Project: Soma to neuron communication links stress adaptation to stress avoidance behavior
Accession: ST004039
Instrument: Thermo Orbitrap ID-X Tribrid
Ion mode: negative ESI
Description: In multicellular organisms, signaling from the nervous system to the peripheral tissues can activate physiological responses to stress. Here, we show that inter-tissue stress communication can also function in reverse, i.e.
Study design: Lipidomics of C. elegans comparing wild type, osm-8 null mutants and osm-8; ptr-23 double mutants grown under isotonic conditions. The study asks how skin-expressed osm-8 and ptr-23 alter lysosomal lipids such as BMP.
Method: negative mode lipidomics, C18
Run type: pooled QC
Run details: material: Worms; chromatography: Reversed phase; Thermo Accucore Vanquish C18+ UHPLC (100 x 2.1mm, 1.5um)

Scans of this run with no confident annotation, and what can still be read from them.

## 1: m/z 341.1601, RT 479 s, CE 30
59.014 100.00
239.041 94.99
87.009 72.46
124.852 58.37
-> Ion formula probably C17H25O7-. (p = 0.88) The spectrum may be mixed.
Fragment ions: 87.009 = C3H3O3- | 59.014 = C2H3O2-

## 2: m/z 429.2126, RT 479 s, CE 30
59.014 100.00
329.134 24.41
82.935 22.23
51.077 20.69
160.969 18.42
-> No annotation. The spectrum may be mixed.

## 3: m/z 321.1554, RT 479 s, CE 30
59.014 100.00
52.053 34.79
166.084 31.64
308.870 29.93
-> Ion formula probably C14H25O8-. A better scan would help confirm this. (p = 0.83).
Fragment ions: 59.014 = C2H3O2-

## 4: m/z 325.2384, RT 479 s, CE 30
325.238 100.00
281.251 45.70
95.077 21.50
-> Ion formula probably C19H33O4-. A better scan would help confirm this. The spectrum may be mixed.

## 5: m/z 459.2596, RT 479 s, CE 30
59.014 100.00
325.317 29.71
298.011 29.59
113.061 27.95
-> Ion formula probably C23H39O9-. (p = 0.54).
Fragment ions: 113.061 = C6H9O2- | 59.014 = C2H3O2-

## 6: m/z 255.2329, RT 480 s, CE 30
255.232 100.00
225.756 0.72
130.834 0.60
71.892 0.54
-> Ion formula probably C16H31O2-. A better scan would help confirm this.

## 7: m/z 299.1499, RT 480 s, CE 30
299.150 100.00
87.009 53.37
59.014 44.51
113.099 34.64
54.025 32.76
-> Ion formula C15H23O6-; adduct and structure open. A better scan would help confirm this. (p = 0.96) The spectrum may be mixed.
Fragment ions: 299.150 = C15H23O6- (precursor) | 87.009 = C3H3O3- | 59.014 = C2H3O2-

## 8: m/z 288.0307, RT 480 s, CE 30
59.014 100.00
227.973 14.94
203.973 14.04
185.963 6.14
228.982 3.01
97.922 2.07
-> Ranked ion formulas (unconfirmed): C11H12Cl2N3O2- 0.88. If right, neutral C11H13Cl2N3O2, [M-H]-. If C11H12Cl2N3O2-: fragments: 227.973 C8H4Cl2N3O-, 203.973 C6H4Cl2N3O-, 185.963 C6H2Cl2N3-, 59.014 C2H3O2-. The spectrum may be mixed.

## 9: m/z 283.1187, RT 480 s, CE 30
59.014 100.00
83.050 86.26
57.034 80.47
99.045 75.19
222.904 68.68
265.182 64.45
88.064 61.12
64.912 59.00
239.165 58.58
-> Ion formula C14H19O6-; adduct and structure open. A better scan would help confirm this. (p = 0.96) The spectrum may be mixed.
Fragment ions: 99.045 = C5H7O2- | 83.050 = C5H7O- | 59.014 = C2H3O2- | 57.034 = C3H5O-

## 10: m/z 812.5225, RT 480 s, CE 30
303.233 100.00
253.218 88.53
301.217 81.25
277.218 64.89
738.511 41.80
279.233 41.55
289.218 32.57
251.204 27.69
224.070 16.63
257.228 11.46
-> Ion C47H75NO8P-, likely [M-H]- of C47H76NO8P; structure open. Class: Glycerophospholipids. (p = 0.97).
Fragment ions: 303.233 = C20H31O2- | 301.217 = C20H29O2- | 289.218 = C19H29O2- | 279.233 = C18H31O2- | 277.218 = C18H29O2- | 257.228 = C19H29- | 253.218 = C16H29O2- | 224.070 = C7H15NO5P-
Ranked candidates for C47H76NO8P [M-H]-: 0.26 CCC=CCC=CCC=CCC=CCC=CCCCC(=O)OC(COC(=O)CCCCCCC=CCC=CCC=CCC=CCC)COP(=O)(O)OCCN(C)C | 0.05 CCC=CCC=CCC=CCC=CCC=CCC=CCCC(=O)OCC(COP(=O)(O)OCCN(C)C)OC(=O)CCCCCCCC=CCC=CCC=CCC | 0.05 PE-NMe2(18:3(6Z,9Z,12Z)/22:6(4Z,7Z,10Z,13Z,16Z,19Z)), CCC=CCC=CCC=CCC=CCC=CCC=CCCC(=O)OC(COC(=O)CCCCC=CCC=CCC=CCCCCC)COP(=O)(O)OCCN(C)C | 0.64 other

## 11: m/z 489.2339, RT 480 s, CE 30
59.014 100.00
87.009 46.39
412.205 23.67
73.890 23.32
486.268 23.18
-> Ion formula C23H37O11-; adduct and structure open. A better scan would help confirm this. (p = 0.95) The spectrum may be mixed.
Fragment ions: 87.009 = C3H3O3- | 59.014 = C2H3O2-

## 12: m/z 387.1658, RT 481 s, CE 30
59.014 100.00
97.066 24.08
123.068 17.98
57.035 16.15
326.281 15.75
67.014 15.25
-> Ion formula probably C18H27O9-. (p = 0.79) The spectrum may be mixed.
Fragment ions: 97.066 = C6H9O- | 59.014 = C2H3O2- | 57.035 = C3H5O-

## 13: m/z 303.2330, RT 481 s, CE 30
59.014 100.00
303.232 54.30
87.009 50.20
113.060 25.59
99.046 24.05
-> Ion formula probably C20H31O2-. A better scan would help confirm this. (p = 0.77) The spectrum may be mixed.
Fragment ions: 303.232 = C20H31O2- (precursor) | 113.060 = C6H9O2- | 99.046 = C5H7O2- | 59.014 = C2H3O2-

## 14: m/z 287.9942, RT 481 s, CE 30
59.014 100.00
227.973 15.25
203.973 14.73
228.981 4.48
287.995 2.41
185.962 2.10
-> Neutral losses: C2H4O2 to 227.973. Ranked ion formulas (unconfirmed): C8H8N3O5P2- 0.61; C6H11NO8PS- 0.17. If right, neutral C8H9N3O5P2, [M-H]-. If C8H8N3O5P2-: main product ions: 227.973 C6H4N3O3P2-, 203.973 C4H4N3O3P2-, 59.014 C2H3O2-.

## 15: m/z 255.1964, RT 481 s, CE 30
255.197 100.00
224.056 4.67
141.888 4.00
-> Ion formula C15H27O3-; adduct and structure open. A better scan would help confirm this. The spectrum may be mixed.

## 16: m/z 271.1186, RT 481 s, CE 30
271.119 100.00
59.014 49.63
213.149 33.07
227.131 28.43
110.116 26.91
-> Ion formula C13H19O6-; adduct and structure open. A better scan would help confirm this. The spectrum may be mixed.

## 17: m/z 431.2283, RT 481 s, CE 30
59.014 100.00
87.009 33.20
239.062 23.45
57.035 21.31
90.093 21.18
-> Ion formula probably C21H35O9-. (p = 0.85).
Fragment ions: 87.009 = C3H3O3- | 59.014 = C2H3O2- | 57.035 = C3H5O-

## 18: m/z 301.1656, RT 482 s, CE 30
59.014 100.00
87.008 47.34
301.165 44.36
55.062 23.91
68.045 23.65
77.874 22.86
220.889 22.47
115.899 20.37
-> Ion formula probably C15H25O6-. (p = 0.75) The spectrum may be mixed.
Fragment ions: 301.165 = C15H25O6- (precursor) | 87.008 = C3H3O3- | 59.014 = C2H3O2-

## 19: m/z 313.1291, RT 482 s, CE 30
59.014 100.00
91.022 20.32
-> Ion formula probably C15H21O7-. A better scan would help confirm this. (p = 0.77) The spectrum may be mixed.
Fragment ions: 59.014 = C2H3O2-

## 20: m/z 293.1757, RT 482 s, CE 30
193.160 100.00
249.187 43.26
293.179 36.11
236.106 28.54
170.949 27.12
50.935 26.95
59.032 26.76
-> Ion formula probably C17H25O4-. (p = 0.83).
Fragment ions: 293.179 = C17H25O4- (precursor) | 249.187 = C16H25O2- (CO2 lost) | 236.106 = C13H16O4-• | 193.160 = C13H21O-
Ranked candidates for C17H26O4 [M-H]-: 0.08 CC(C(=O)O)C(=O)OC1(C(C)C)C2CC3CC(C2)CC1C3 | 0.03 CC(C(=O)O)C(=O)OC(C)(C)C1CC2CC1C1CCCC21 | 0.03 CC(C(=O)O)C(=O)OC1(C(C)C)CC2CC1C1CCCC21 | 0.86 other

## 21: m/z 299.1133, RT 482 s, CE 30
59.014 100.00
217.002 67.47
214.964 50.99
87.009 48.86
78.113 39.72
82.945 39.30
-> Ion formula probably C14H19O7-. A better scan would help confirm this. The spectrum may be mixed.

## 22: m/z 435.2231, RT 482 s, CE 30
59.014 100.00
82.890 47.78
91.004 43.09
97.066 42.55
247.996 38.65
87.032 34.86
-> Ion formula C20H35O10-; adduct and structure open. A better scan would help confirm this. (p = 0.94).
Fragment ions: 97.066 = C6H9O- | 91.004 = C2H3O4- | 59.014 = C2H3O2-

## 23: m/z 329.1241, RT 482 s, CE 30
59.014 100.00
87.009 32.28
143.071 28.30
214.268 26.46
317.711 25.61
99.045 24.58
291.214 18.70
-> Ion formula probably C15H21O8-. A better scan would help confirm this. (p = 0.83) The spectrum may be mixed.
Fragment ions: 143.071 = C7H11O3- | 99.045 = C5H7O2- | 87.009 = C3H3O3- | 59.014 = C2H3O2-

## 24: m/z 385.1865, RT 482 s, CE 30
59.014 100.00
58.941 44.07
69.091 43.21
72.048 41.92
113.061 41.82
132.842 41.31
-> Ion formula probably C19H29O8-. A better scan would help confirm this. The spectrum may be mixed.

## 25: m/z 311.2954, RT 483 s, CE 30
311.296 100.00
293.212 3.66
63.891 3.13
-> Ion formula C20H39O2-; adduct and structure open. A better scan would help confirm this. The spectrum may be mixed.

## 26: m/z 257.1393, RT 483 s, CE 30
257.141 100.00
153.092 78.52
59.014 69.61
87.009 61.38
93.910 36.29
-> Ion formula probably C13H21O5-. (p = 0.89) The spectrum may be mixed.
Fragment ions: 257.141 = C13H21O5- (precursor) | 153.092 = C9H13O2- | 87.009 = C3H3O3- | 59.014 = C2H3O2-

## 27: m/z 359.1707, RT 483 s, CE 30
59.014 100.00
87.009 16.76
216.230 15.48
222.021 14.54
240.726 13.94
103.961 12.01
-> Ion formula probably C17H27O8-. (p = 0.72).
Fragment ions: 87.009 = C3H3O3- | 59.014 = C2H3O2-

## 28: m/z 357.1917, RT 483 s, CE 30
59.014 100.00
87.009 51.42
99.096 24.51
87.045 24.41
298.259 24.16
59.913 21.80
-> Ion formula C18H29O7-; adduct and structure open. A better scan would help confirm this. (p = 0.97) The spectrum may be mixed.
Fragment ions: 87.045 = C4H7O2- | 87.009 = C3H3O3- | 59.014 = C2H3O2-

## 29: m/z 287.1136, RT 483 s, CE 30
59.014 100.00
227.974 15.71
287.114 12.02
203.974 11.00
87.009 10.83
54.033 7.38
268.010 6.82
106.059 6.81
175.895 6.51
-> Ion formula probably C13H19O7-. (p = 0.56) The spectrum may be mixed.
Fragment ions: 287.114 = C13H19O7- (precursor) | 87.009 = C3H3O3- | 59.014 = C2H3O2-

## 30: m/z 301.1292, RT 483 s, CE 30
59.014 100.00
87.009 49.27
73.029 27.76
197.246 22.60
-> Ion formula probably C14H21O7-. (p = 0.62) The spectrum may be mixed.
Fragment ions: 87.009 = C3H3O3- | 73.029 = C3H5O2- | 59.014 = C2H3O2-
